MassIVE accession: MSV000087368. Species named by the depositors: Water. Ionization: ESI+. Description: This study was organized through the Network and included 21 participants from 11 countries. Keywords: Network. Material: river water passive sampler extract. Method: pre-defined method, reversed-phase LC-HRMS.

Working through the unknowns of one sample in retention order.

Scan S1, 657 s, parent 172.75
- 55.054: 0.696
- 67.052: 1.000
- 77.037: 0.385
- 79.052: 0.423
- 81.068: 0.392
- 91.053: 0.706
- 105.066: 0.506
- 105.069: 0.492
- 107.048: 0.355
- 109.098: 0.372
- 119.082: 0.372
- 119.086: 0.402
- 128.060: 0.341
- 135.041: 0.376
Unknown.

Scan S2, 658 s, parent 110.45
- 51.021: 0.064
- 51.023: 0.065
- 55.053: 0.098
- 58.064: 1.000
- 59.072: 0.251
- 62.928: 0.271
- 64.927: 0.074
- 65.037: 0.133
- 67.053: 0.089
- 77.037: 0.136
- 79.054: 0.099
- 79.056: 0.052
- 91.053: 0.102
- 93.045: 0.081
Unassigned.

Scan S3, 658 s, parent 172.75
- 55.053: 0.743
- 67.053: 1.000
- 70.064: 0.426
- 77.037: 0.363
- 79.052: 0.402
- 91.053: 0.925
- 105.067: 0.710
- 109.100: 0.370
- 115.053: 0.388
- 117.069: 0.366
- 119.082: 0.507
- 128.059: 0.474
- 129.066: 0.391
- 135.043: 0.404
Unknown.

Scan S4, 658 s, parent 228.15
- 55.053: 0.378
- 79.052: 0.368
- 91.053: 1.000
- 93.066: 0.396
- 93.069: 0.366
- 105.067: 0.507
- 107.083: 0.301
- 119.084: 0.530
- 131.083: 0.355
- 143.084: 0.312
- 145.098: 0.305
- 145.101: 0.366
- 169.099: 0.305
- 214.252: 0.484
Fragments with one fitting formula: 145.101 C11H13+.

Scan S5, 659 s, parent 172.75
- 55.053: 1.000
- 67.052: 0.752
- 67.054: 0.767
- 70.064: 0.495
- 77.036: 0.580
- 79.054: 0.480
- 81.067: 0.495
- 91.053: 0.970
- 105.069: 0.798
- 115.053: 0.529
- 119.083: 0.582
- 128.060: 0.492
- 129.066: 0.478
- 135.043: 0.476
Unassigned.

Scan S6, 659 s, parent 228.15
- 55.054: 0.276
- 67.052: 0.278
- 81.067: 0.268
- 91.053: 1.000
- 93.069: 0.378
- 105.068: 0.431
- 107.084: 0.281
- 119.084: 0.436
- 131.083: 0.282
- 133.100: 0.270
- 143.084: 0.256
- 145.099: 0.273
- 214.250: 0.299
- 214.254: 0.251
No confident match or formula.

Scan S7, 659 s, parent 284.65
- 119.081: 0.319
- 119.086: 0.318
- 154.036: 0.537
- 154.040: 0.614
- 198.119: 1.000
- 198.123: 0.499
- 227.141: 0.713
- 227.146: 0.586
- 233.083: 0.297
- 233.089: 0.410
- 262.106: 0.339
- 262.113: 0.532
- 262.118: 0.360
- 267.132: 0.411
Not annotated.

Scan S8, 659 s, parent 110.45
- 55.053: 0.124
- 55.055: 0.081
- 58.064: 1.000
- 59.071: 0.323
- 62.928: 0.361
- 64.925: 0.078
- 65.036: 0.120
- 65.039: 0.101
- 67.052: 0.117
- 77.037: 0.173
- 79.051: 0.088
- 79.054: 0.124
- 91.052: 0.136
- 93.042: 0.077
Not annotated.

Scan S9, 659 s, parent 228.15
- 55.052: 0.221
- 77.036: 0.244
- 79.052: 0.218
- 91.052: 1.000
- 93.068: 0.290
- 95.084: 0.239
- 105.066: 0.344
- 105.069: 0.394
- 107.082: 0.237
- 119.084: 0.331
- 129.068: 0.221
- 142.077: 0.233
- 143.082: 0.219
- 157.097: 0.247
Fragments with one fitting formula: 107.082 C3H11N2O2+.

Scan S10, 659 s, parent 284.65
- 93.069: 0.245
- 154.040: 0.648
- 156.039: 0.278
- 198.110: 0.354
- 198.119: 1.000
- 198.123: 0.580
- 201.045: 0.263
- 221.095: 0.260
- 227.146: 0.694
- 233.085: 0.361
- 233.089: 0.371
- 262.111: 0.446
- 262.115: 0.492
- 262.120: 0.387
No confident match or formula.

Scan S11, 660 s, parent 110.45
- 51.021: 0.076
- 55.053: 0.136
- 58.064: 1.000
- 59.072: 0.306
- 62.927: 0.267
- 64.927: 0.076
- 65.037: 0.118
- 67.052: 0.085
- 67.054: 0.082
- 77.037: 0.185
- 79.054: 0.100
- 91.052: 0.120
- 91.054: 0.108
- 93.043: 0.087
No confident match or formula.

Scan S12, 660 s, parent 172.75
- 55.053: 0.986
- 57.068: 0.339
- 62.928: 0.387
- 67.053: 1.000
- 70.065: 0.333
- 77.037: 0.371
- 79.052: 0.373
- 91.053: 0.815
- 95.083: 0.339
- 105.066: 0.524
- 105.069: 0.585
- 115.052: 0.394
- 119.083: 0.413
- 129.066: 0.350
Unassigned.

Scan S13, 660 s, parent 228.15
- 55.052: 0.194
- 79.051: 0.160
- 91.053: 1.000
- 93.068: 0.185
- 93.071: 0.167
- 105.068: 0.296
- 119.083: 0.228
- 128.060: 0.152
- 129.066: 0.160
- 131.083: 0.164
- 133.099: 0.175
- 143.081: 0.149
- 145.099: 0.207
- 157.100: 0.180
No annotation.

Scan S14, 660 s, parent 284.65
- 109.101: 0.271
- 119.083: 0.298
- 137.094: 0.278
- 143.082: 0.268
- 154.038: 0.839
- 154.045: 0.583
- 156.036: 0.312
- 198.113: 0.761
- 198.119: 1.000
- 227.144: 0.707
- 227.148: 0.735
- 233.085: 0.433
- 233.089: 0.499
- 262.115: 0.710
Unknown.

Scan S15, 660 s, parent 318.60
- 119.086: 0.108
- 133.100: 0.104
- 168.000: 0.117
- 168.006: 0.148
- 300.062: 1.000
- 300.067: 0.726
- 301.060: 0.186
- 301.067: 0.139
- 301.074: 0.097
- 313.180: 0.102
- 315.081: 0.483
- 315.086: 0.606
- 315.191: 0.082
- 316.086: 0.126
No confident match or formula.
